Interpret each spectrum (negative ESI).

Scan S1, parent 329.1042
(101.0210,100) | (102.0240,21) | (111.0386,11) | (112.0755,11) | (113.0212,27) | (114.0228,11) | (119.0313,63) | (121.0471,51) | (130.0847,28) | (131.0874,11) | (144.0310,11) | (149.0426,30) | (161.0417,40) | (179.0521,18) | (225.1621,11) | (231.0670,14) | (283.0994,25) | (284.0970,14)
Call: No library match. No formula scored well. Precursor loses CH2O2 to 283.0994, C6H12O6 to 149.0426. tR 6.8 min. Collision energy 24.

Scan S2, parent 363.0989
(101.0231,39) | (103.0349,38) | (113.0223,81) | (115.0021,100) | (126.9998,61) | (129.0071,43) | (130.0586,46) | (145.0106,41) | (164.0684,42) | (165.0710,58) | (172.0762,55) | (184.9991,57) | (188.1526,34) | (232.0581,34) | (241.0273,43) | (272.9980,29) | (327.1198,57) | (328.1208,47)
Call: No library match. No formula scored well. Fragments with one fitting formula: 115.0021 C4H3O4-, 101.0231 C4H5O3-. tR 6.8 min. Collision energy 27.

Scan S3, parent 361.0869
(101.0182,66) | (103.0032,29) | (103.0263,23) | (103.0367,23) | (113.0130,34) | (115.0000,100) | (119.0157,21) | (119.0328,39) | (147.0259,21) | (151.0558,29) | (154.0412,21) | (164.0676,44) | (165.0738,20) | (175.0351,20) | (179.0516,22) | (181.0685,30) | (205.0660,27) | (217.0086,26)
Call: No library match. No formula scored well. Fragments with one fitting formula: 103.0032 C3H3O4-. tR 6.8 min. Collision energy 26.

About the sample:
Species: Homo sapiens
Instrument: Agilent 6550 QTOF
Clinical group: unexplained infertility
Method: HILIC negative mode
Material: follicular fluid
Sample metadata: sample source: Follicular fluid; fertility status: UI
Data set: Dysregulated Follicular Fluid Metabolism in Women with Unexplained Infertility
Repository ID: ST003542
